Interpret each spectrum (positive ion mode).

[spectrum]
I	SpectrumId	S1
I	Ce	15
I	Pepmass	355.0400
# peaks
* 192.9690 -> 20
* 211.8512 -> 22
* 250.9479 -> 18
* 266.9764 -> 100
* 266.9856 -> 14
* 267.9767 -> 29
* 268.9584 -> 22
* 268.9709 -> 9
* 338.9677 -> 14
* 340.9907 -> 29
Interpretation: Formula candidates: C10H13N4NaO7P+ (score 0.09, explains 72%). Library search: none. RT = 0.3 min

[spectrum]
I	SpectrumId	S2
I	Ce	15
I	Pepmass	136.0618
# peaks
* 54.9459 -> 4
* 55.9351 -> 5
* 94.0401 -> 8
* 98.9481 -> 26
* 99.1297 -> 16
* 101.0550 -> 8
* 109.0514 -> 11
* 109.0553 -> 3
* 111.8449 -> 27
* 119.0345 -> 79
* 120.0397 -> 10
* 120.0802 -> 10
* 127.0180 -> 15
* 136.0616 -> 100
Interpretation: Composition C5H6N5+; not identified further. RT = 13.2 min

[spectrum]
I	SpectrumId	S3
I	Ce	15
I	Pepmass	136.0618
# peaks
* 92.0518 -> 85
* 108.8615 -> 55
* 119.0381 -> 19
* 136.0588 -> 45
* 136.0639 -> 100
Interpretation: Best ion formula, uncertain: C5H6N5+. RT = 13.2 min

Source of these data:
Instrument: Waters SYNAPT G2-S
